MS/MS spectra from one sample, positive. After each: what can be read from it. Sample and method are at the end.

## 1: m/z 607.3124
509.4412=5.45 452.0750=5.16
376.7869=5.03 343.2270=4.98(C22H31O3+)
327.1371=4.90 291.1708=18.33(C16H23N2O3+)
180.1027=10.95(C10H14NO2+) 172.2131=5.26
166.0864=100.00(C9H12NO2+) 148.0762=25.39(C9H10NO+)
140.0681=54.49 50.9241=4.38
ID: C33H43N4O7+; most likely C33H42N4O7 as [M+H]+. No structure assigned. Class: Tetrapyrroles and derivatives. A better scan would help confirm this. tR 270 s.

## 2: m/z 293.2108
275.2014=17.42(C18H27O2+) 251.3053=6.30
237.1656=6.21 179.1432=30.98(C12H19O+)
168.1020=100.00 159.1171=6.39(C12H15+)
151.1122=19.52(C10H15O+) 147.1165=6.37(C11H15+)
145.1011=7.73(C11H13+) 131.0860=9.31(C10H11+)
121.1011=7.09(C9H13+) 119.0856=6.62(C9H11+)
109.1011=11.33(C8H13+) 108.0810=25.05
107.0857=10.18(C8H11+) 105.0701=10.66(C8H9+)
95.0857=18.87(C7H11+) 95.0494=8.81(C6H7O+)
93.0700=8.30(C7H9+) 91.0541=7.71(C7H7+)
81.0701=20.18(C6H9+) 67.0547=7.78(C5H7+)
ID: The ion is C18H29O3+. tR 274 s.

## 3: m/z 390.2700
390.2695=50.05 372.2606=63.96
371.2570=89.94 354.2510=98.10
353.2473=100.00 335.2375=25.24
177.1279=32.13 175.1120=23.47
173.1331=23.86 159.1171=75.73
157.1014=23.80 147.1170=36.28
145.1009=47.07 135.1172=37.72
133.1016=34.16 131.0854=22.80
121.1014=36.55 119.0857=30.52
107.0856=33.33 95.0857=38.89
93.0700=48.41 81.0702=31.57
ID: Tentative composition C24H37O4+. What was isolated is the M+1 isotope of that ion. tR 268 s.

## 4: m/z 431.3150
413.3076=100.00 395.2955=38.83(C27H39O2+)
255.2095=25.86 213.1624=22.10
173.1321=21.11(C13H17+) 161.1330=35.22(C12H17+)
159.1163=33.91(C12H15+) 157.1006=19.38(C12H13+)
147.1169=54.71(C11H15+) 145.1006=29.47(C11H13+)
135.1165=19.34(C10H15+) 133.1013=40.21(C10H13+)
123.1162=24.89(C9H15+) 121.1016=35.72(C9H13+)
119.0850=28.76(C9H11+) 109.1016=37.59(C8H13+)
107.0857=42.23(C8H11+) 101.0593=22.38(C5H9O2+)
95.0857=53.21(C7H11+) 93.0700=52.47(C7H9+)
81.0701=39.13(C6H9+) 69.0701=22.31(C5H9+)
ID: The ion is C27H43O4+. Class: Steroids and steroid derivatives. tR 282 s.

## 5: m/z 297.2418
282.1619=12.77 279.2317=34.92(C18H31O2+)
251.1795=100.00 236.1565=29.07
223.1487=16.51 209.1328=25.30
195.1170=66.36 169.1015=13.93
157.1015=20.58(C12H13+) 145.1013=98.79(C11H13+)
133.1012=22.74(C10H13+) 131.0856=23.21(C10H11+)
121.1012=15.65(C9H13+) 113.0962=28.07(C7H13O+)
109.1013=15.59(C8H13+) 107.0856=21.79(C8H11+)
95.0856=35.26(C7H11+) 93.0700=26.13(C7H9+)
85.1013=19.94(C6H13+) 81.0701=40.65(C6H9+)
69.0702=15.22(C5H9+) 67.0546=24.07(C5H7+)
ID: The ion is C18H33O3+. tR 275 s.

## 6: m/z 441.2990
423.2982=100.00 423.2438=33.75
399.2906=60.06(C26H39O3+) 381.2809=60.93
267.1757=23.50(C19H23O+) 225.1284=18.28(C16H17O+)
211.1494=22.16(C16H19+) 187.1487=20.77(C14H19+)
183.1177=22.18(C14H15+) 161.1322=19.40(C12H17+)
159.1168=22.29(C12H15+) 149.0961=22.34(C10H13O+)
147.1167=25.80(C11H15+) 145.1010=19.54(C11H13+)
133.1014=18.62(C10H13+) 121.1012=24.11(C9H13+)
109.1012=84.28(C8H13+) 109.0649=21.01(C7H9O+)
107.0857=58.08(C8H11+) 95.0857=66.88(C7H11+)
81.0702=69.20(C6H9+) 69.0703=64.46(C5H9+)
ID: The ion is C28H41O4+. A better scan would help confirm this. tR 277 s.

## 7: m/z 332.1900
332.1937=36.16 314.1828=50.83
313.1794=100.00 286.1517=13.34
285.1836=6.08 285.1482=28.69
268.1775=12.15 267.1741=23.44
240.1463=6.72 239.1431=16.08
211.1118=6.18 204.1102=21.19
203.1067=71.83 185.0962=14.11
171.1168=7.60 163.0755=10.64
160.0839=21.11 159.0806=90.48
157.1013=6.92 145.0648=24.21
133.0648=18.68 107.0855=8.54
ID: Probably not a sample metabolite as such: calcium adduct ion, CaC18H30NO2+. tR 275 s.

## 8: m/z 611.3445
303.1696=6.87(C17H23N2O3+) 293.1860=48.73(C16H25N2O3+)
275.1752=17.25(C16H23N2O2+) 180.1022=15.20(C10H14NO2+)
168.1021=100.00(C9H14NO2+) 150.0915=34.50(C9H12NO+)
108.0807=15.38(C7H10N+)
ID: Tentative composition C33H47N4O7+. Class: Tetrapyrroles and derivatives. tR 269 s.

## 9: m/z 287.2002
287.2006=100.00(C19H27O2+ (precursor)) 269.1909=23.21(C19H25O+)
259.2059=7.28(C18H27O+) 242.2011=6.28
241.1949=12.27(C18H25+) 185.1326=9.84(C14H17+)
171.1165=7.93(C13H15+) 165.1140=7.78
159.1167=8.23(C12H15+) 157.1006=7.87(C12H13+)
147.1172=11.16(C11H15+) 145.1009=8.01(C11H13+)
135.1162=8.01(C10H15+) 131.0881=25.71
121.1012=10.67(C9H13+) 119.0857=7.45(C9H11+)
109.1012=15.66(C8H13+) 107.0857=12.87(C8H11+)
95.0855=13.95(C7H11+) 93.0699=10.27(C7H9+)
83.0856=9.84(C6H11+) 81.0702=9.39(C6H9+)
ID: The ion is C19H27O2+. Possibly formed in the source. tR 280 s.

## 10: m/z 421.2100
421.2100=82.23(C23H30N2NaO4+ (precursor)) 403.2972=5.18
379.2635=7.24 315.1677=100.00(C16H24N2NaO3+)
220.8558=4.13 202.9885=4.06
199.1486=4.90(C15H19+) 159.1174=5.50(C12H15+)
148.0731=4.05(C7H11NNaO+) 145.1009=5.71(C11H13+)
121.1005=4.20(C9H13+) 112.9943=4.46
107.0855=5.60(C8H11+) 95.0856=6.43(C7H11+)
81.0701=8.99(C6H9+) 69.0702=4.13(C5H9+)
ID: C23H30N2NaO4+; most likely C23H30N2O4 as [M+Na]+. No structure assigned. tR 275 s.
Chance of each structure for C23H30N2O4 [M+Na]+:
COc1ccc(CCNC(=O)C2CCN(Cc3ccccc3O)CC2)cc1OC 0.26
Oc1ccccc1CNC1CC(Oc2ccccc2)C(O)C1N1CCC(O)CC1 (in silico) 0.03
something else 0.71

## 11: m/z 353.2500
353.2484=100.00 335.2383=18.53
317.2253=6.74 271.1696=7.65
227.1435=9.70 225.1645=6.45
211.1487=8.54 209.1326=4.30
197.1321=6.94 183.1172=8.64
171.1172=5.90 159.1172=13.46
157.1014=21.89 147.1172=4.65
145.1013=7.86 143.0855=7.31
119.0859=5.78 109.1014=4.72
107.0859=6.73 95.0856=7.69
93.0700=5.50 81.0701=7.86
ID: By mass alone: 147.1172 C11H15+, 145.1013 C11H13+, 143.0855 C11H11+, 119.0859 C9H11+, 109.1014 C8H13+, 107.0859 C8H11+, 95.0856 C7H11+, 93.0700 C7H9+, 81.0701 C6H9+. No formula scored well. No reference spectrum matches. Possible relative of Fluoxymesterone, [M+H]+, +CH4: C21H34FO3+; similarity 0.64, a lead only. tR 273 s.

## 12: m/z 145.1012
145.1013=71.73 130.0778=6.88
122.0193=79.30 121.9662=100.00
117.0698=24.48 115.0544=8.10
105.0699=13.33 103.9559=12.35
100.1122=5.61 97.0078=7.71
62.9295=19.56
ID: The ion is C11H13+. A better scan would help confirm this. Much of the strong signal is not assigned to this ion. tR 277 s.

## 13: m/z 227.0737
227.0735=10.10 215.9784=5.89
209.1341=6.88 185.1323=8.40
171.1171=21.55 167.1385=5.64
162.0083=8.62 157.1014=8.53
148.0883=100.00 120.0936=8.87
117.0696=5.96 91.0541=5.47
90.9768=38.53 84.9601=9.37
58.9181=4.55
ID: By mass alone: 117.0696 C9H9+, 91.0541 C7H7+. No formula scored well. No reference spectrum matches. tR 266 s.

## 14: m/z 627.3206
335.1425=17.77 293.1857=42.02(C16H25N2O3+)
291.1513=7.53 275.1753=83.84(C16H23N2O2+)
233.1652=17.40(C14H21N2O+) 210.0581=28.15(C10H12NO2S+)
168.1024=22.78(C9H14NO2+) 168.0480=18.69(C8H10NOS+)
166.0687=23.84(C9H12NS+) 150.0914=100.00(C9H12NO+)
126.0910=14.31(C7H12NO+) 108.0809=14.06(C7H10N+)
83.0858=7.71(C6H11+)
ID: Tentative composition C33H47N4O6S+. tR 278 s.

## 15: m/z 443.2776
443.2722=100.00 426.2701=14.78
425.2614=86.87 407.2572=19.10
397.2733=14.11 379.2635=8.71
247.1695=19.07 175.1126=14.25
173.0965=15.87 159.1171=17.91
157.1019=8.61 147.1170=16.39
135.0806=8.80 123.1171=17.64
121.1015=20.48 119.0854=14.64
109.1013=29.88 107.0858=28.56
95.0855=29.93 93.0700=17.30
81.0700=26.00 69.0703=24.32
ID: Mass differences fit 2 H2O to 407.2572, CH2O2 to 397.2733. By mass alone: 159.1171 C12H15+, 157.1019 C12H13+, 147.1170 C11H15+, 135.0806 C9H11O+, 123.1171 C9H15+, 121.1015 C9H13+, 119.0854 C9H11+, 109.1013 C8H13+, 107.0858 C8H11+, 95.0855 C7H11+, 93.0700 C7H9+, 81.0700 C6H9+, 69.0703 C5H9+. No formula scored well. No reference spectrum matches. tR 275 s.

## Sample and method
Organism or sample type: Rattus norvegicus
MS platform: Q Exactive
Preparation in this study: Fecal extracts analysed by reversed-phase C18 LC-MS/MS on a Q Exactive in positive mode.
Treatment: prebiotic diet
Setting: chronic disruption of rhythms
Material: feces
Study: ONR Primary - Rat - fecal
